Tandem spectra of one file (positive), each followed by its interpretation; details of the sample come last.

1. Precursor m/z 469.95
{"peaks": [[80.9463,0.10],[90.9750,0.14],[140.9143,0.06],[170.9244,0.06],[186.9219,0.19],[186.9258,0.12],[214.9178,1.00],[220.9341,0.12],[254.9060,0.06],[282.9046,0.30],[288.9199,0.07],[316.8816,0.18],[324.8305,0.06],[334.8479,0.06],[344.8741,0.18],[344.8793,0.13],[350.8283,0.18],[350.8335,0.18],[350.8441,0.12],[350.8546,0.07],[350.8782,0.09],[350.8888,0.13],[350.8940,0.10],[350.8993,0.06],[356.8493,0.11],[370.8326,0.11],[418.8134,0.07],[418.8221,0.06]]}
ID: Likely inorganic or metal-containing ion. It comes off at 1.8 min.

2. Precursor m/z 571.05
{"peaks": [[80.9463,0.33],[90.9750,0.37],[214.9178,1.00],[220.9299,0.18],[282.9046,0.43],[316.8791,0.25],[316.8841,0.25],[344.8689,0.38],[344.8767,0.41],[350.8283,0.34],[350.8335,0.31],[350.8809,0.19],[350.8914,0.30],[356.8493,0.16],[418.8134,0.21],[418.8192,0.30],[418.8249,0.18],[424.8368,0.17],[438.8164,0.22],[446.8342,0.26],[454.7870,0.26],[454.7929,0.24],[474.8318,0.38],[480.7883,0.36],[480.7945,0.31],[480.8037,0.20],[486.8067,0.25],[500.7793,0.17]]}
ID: Likely inorganic or metal-containing ion. It comes off at 1.8 min.

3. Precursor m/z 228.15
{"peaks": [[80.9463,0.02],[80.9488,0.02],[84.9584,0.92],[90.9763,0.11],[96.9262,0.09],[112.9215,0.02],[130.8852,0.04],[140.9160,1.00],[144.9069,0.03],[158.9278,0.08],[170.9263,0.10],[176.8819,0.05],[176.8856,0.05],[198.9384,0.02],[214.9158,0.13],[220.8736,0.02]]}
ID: Likely inorganic or metal-containing ion. It comes off at 1.8 min.

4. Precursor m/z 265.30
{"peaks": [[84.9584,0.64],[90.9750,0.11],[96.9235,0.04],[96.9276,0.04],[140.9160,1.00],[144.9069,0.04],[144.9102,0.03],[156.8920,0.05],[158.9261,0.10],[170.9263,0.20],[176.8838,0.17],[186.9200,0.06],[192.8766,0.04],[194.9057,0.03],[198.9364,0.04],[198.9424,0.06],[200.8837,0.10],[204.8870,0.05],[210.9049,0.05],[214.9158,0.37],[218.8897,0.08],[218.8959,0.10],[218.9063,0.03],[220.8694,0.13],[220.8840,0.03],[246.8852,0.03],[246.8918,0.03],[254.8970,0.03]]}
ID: Likely inorganic or metal-containing ion. It comes off at 1.8 min.

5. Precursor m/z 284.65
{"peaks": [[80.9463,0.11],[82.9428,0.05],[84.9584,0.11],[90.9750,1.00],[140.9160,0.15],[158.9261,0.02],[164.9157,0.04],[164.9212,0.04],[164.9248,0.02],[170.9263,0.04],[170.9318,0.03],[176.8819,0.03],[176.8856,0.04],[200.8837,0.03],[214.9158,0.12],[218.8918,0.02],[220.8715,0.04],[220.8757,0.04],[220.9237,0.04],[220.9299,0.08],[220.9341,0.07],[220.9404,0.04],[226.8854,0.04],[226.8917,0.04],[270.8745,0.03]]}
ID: Likely inorganic or metal-containing ion. It comes off at 1.8 min.

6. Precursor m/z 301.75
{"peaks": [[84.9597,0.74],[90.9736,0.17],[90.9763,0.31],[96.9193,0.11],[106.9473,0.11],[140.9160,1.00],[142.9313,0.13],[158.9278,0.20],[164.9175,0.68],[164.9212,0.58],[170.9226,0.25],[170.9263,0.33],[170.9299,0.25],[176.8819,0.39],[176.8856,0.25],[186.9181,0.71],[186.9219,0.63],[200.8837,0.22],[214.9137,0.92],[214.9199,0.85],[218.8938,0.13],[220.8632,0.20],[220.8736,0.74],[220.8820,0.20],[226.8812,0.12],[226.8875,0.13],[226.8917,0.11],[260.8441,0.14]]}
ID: Likely inorganic or metal-containing ion. It comes off at 1.8 min.

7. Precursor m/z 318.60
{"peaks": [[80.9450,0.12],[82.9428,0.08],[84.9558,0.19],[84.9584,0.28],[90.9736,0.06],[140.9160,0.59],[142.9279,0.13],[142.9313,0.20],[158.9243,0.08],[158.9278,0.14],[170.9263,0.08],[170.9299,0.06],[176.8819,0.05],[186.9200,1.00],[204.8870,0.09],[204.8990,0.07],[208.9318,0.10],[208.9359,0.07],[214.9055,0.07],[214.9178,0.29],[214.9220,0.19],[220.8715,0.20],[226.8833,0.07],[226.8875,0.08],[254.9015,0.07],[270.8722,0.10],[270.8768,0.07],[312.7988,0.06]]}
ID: Likely inorganic or metal-containing ion. It comes off at 1.8 min.

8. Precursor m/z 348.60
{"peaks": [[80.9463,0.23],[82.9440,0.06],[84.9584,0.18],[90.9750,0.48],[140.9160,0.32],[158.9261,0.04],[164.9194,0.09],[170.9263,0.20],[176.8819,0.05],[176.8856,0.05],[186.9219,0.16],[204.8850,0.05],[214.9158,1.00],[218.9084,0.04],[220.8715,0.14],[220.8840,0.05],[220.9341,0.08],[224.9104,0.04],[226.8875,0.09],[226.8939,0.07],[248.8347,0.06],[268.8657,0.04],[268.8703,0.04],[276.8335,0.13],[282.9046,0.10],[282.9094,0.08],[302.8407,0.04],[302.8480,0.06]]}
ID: Likely inorganic or metal-containing ion. It comes off at 1.8 min.

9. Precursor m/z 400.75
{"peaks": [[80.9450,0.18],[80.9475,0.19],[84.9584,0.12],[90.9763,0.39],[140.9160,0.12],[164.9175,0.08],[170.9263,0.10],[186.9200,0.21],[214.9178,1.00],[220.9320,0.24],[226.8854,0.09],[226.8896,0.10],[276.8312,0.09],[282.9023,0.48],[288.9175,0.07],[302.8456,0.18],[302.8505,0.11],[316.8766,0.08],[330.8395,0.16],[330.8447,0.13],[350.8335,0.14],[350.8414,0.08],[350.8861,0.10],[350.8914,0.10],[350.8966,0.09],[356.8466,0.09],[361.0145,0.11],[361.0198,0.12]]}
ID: Likely inorganic or metal-containing ion. It comes off at 1.8 min.

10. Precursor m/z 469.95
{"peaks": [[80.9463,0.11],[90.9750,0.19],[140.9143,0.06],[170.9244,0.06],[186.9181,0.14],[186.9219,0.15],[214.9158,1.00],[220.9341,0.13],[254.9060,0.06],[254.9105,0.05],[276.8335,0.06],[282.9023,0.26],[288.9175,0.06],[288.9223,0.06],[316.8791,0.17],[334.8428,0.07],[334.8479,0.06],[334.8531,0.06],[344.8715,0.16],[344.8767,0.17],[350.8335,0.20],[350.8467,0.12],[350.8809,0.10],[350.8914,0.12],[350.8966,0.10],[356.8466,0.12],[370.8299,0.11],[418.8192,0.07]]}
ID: Likely inorganic or metal-containing ion. It comes off at 1.8 min.

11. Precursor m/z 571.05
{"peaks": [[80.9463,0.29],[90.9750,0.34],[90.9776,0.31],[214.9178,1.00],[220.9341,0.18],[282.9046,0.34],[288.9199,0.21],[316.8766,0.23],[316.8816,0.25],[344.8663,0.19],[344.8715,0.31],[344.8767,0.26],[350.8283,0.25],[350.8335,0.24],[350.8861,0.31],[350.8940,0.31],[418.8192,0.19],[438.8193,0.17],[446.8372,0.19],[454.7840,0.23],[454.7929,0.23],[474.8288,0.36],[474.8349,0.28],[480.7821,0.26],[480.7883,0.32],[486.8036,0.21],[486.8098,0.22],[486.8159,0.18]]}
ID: Likely inorganic or metal-containing ion. It comes off at 1.8 min.

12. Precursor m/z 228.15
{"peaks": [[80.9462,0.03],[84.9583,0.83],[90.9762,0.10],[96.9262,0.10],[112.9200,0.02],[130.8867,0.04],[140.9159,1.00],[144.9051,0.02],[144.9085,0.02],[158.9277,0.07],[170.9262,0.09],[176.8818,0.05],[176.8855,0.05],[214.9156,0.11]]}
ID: Likely inorganic or metal-containing ion. It comes off at 1.8 min.

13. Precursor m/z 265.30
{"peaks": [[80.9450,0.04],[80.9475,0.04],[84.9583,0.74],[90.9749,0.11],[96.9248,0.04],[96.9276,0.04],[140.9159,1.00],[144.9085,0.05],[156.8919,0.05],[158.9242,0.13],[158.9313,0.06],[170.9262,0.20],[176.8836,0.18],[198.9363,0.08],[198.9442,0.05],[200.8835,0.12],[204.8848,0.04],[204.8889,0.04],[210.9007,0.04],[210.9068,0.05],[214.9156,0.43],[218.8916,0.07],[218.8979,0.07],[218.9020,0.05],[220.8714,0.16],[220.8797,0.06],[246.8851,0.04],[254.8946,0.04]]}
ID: Likely inorganic or metal-containing ion. It comes off at 1.8 min.

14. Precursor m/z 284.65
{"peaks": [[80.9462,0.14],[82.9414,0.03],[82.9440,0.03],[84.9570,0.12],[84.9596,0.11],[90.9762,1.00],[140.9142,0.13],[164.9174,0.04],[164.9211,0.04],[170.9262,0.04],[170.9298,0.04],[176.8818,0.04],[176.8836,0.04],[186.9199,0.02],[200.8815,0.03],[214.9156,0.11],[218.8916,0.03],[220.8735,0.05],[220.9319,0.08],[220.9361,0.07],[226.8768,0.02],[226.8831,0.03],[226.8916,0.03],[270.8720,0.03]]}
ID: Likely inorganic or metal-containing ion. It comes off at 1.8 min.

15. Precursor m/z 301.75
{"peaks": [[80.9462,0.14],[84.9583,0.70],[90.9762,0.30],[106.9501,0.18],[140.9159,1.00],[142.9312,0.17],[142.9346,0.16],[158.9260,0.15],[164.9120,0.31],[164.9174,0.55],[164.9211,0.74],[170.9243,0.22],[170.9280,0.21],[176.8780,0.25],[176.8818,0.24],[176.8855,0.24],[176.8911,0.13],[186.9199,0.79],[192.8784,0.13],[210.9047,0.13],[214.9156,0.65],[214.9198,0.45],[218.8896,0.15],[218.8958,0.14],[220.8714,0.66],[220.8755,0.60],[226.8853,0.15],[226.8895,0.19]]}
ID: Likely inorganic or metal-containing ion. It comes off at 1.8 min.

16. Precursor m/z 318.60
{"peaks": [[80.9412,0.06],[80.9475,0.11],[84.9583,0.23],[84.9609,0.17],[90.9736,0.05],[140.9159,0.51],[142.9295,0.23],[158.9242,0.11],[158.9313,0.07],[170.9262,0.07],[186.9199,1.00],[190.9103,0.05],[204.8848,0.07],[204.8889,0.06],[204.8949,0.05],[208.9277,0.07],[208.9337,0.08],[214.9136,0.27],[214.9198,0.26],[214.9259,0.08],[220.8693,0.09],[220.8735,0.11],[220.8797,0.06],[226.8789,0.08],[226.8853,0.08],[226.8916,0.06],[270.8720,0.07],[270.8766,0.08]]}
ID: Likely inorganic or metal-containing ion. It comes off at 1.8 min.

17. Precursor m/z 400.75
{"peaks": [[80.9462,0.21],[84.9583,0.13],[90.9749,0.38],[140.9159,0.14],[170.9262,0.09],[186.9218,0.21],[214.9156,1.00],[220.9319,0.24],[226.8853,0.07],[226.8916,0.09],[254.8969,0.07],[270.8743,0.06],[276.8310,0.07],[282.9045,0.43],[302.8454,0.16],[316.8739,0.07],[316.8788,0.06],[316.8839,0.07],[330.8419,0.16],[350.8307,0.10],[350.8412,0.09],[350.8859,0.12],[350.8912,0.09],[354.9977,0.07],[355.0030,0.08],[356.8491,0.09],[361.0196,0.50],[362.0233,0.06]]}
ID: Likely inorganic or metal-containing ion. It comes off at 1.8 min.

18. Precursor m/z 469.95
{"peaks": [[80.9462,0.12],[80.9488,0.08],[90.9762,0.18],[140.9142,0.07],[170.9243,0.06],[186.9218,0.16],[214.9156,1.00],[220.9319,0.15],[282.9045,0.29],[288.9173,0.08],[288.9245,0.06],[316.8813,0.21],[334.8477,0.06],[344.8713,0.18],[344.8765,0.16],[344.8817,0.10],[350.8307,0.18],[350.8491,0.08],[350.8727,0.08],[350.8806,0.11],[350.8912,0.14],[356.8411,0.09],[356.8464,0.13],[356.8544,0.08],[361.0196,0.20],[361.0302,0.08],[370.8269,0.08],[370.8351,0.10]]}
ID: Likely inorganic or metal-containing ion. It comes off at 1.8 min.

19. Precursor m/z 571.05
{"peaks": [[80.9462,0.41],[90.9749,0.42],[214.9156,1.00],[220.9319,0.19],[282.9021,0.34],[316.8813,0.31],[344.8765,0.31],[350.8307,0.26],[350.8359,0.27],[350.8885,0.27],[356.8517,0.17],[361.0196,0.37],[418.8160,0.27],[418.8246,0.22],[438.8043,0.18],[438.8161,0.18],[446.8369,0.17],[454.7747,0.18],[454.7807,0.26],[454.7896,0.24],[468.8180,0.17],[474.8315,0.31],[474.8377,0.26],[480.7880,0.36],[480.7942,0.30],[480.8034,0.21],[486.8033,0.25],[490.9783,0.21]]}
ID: Likely inorganic or metal-containing ion. It comes off at 1.8 min.

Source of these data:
Source given for the study: Water
Study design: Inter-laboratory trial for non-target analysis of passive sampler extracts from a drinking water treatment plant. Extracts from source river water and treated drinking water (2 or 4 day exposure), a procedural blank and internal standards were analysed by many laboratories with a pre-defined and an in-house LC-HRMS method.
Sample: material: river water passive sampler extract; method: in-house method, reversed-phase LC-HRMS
Tags: Network
Repository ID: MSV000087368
